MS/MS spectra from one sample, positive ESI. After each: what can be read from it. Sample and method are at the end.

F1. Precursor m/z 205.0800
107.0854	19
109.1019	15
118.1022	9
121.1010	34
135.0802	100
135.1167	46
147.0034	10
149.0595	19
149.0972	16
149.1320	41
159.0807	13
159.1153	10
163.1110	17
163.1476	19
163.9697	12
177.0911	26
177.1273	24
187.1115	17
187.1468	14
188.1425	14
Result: Not annotated. tR 1129 s.

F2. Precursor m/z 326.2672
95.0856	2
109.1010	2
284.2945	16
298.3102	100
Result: Ion formula probably C19H36NO3+. A better scan would help confirm this. Some main peaks are unassigned, so the spectrum may be mixed. tR 1148 s.

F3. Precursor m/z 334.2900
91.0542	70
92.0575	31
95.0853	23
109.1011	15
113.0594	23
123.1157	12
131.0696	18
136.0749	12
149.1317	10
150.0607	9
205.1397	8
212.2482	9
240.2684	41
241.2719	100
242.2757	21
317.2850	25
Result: Fragments with one fitting formula: 109.1011 C8H13+, 95.0853 C7H11+, 91.0542 C7H7+. tR 1144 s.

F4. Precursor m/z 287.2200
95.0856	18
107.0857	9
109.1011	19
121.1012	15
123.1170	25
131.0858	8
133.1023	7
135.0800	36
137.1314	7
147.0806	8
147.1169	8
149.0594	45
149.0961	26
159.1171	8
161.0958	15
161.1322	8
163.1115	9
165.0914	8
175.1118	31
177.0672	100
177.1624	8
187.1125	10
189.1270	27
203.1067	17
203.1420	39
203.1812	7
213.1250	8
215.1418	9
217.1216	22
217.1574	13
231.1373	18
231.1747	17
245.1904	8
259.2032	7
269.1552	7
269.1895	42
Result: Fragments with one fitting formula: 123.1170 C9H15+, 109.1011 C8H13+, 95.0856 C7H11+. tR 1101 s.

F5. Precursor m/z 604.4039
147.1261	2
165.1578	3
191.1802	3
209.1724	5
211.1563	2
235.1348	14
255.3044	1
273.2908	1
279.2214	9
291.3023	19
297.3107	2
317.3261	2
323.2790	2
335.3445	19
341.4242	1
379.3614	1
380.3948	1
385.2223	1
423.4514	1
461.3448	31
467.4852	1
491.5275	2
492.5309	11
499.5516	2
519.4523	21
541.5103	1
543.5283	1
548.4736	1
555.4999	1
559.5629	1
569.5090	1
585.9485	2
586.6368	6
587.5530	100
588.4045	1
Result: Ion formula probably C31H58NO10+. A better scan would help confirm this. Some main peaks are unassigned, so the spectrum may be mixed. tR 1145 s.

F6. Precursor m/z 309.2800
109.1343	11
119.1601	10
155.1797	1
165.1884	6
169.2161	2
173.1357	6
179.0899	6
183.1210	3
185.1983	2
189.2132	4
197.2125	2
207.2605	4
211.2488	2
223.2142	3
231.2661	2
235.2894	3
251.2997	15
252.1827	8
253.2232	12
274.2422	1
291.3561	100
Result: Ion formula C20H37O2+; adduct and structure open. A better scan would help confirm this. Some main peaks are unassigned, so the spectrum may be mixed. tR 1134 s.

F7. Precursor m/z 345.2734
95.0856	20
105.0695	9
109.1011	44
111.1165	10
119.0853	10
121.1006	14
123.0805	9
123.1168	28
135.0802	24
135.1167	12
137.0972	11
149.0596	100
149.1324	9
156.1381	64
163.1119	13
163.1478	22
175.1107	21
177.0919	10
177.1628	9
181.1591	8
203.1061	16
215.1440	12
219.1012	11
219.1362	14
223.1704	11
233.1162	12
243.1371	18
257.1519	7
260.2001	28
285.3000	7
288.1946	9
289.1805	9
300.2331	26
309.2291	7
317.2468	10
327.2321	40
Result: Fragments with one fitting formula: 163.1478 C12H19+, 137.0972 C9H13O+, 135.1167 C10H15+, 123.1168 C9H15+, 119.0853 C9H11+, 111.1165 C8H15+, 109.1011 C8H13+, 105.0695 C8H9+, 95.0856 C7H11+. Tentative formulas, best first: C18H37N2O4+ 0.22. tR 1111 s.

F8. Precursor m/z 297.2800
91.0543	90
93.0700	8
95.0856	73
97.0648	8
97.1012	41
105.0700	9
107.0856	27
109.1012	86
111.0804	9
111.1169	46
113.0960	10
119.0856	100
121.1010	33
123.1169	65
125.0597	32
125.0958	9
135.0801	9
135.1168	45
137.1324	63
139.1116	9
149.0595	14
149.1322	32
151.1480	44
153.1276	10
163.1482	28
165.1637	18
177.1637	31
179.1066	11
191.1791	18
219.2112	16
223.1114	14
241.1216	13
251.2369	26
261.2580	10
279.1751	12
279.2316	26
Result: Fragments with one fitting formula: 165.1637 C12H21+, 151.1480 C11H19+, 137.1324 C10H17+, 123.1169 C9H15+, 111.1169 C8H15+, 109.1012 C8H13+, 97.1012 C7H13+, 95.0856 C7H11+, 93.0700 C7H9+, 91.0543 C7H7+. Tentative formulas, best first: C19H37O2+ 0.18. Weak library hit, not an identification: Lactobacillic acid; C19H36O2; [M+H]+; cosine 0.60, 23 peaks. tR 1085 s.

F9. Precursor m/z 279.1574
90.9070	2
94.8975	2
95.0855	5	C7H11+
107.0854	2
109.1012	4
112.0584	2
121.1000	2
123.1170	3
149.0232	100	C8H5O3+
169.8695	2
179.2150	2
246.2637	2
261.2210	5
Result: [M+H]+ of C16H22O4; a weak lead is Dibutyl phthalate, CCCCOC(=O)c1ccccc1C(=O)OCCCC or something close to it. Class: Benzene and substituted derivatives. tR 1113 s.
Chance of each structure for C16H22O4 [M+H]+: Dibutyl phthalate, CCCCOC(=O)c1ccccc1C(=O)OCCCC (51%); Diisobutyl phthalate, CC(C)COC(=O)c1ccccc1C(=O)OCC(C)C (7%); MEHP, CCCCC(CC)COC(=O)c1ccccc1C(=O)O (5%); not listed (37%)

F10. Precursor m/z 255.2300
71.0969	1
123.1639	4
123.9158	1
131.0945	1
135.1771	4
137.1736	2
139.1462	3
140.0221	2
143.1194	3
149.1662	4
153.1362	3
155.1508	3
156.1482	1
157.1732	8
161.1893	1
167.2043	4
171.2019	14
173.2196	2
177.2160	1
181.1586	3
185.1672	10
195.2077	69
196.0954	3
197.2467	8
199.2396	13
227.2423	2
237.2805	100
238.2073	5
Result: Ion formula probably C16H31O2+. A better scan would help confirm this. Some main peaks are unassigned, so the spectrum may be mixed. tR 1140 s.

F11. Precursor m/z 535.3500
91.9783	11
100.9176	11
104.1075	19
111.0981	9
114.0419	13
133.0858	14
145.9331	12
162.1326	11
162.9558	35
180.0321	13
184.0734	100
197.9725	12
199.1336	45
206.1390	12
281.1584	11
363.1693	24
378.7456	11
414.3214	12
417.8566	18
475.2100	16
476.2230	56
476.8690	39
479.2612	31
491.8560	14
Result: A weak lead: LPC 18:3, C26H48NO7P, [M+NH4]+. tR 1141 s.

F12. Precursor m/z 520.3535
104.1070	31
146.9816	10
184.0732	61	C5H15NO4P+
258.1101	1
307.1091	11	C16H20O4P+
307.3086	1
314.2760	3
315.2796	2
337.2734	1
363.1715	100	C20H28O4P+
419.2340	47	C24H36O4P+
460.2513	5
461.2563	4
475.2977	8	C28H44O4P+ (C2H7N lost)
502.3279	4
Result: Ion formula probably C30H51NO4P+. tR 1128 s.

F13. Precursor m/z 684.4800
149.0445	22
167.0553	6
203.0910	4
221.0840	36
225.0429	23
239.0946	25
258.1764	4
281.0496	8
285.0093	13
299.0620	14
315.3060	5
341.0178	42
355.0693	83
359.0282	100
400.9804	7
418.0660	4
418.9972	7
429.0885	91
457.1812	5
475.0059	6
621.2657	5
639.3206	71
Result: Reads as siloxane background ion. tR 1148 s.

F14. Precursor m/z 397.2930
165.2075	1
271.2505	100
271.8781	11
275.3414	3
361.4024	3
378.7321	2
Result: Ion formula C23H41O5+; adduct and structure open. A better scan would help confirm this. tR 1095 s.

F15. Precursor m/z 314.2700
95.0854	9	C7H11+
97.1009	15	C7H13+
106.0299	4
109.1016	9	C8H13+
111.1165	7	C8H15+
119.0852	6	C9H11+
174.8603	4
183.1738	13	C12H23O+
198.1856	8	C12H24NO+
212.2000	8	C13H26NO+
226.2164	13	C14H28NO+ (C4H8O2 lost)
227.8731	4
233.2264	10	C17H29+ (CH7NO3 lost)
240.2327	7	C15H30NO+ (C3H6O2 lost)
243.2083	7
251.2361	27	C17H31O+ (CH5NO2 lost)
253.1058	4
255.2315	52	C16H31O2+ (C2H5NO lost)
268.2635	5	C17H34NO+ (CH2O2 lost)
279.2316	62	C18H31O2+ (H2O + NH3 lost)
284.2971	9
285.2988	27
286.3002	25
296.2575	8	C18H34NO2+ (H2O lost)
296.2943	40
296.3326	14
297.2422	100	C18H33O3+ (NH3 lost)
Result: C18H36NO3+; most likely C18H35NO3 as [M+H]+. No structure assigned. tR 1120 s.
Chance of each structure for C18H35NO3 [M+H]+: N-palmitoylglycine, CCCCCCCCCCCCCCCC(=O)NCC(=O)O (14%); not listed (86%)

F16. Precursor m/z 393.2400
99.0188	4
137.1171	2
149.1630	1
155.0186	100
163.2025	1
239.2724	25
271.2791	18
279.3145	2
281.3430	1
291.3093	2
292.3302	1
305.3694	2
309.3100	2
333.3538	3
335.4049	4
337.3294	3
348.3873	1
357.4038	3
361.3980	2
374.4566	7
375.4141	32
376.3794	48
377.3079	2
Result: Ion formula probably C19H38O6P+. A better scan would help confirm this. Some main peaks are unassigned, so the spectrum may be mixed. tR 1118 s.

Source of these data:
Source: Homo sapiens
Acquired on: LTQ Orbitrap Velos
Study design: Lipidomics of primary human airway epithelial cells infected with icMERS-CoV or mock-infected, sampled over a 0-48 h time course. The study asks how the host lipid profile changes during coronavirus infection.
Sample: treatment: mock infection; material: primary human airway epithelial cells; method: lipidomics LC-MS/MS positive mode, HSS T3 column, LTQ Orbitrap Velos; time: 48 h
Study: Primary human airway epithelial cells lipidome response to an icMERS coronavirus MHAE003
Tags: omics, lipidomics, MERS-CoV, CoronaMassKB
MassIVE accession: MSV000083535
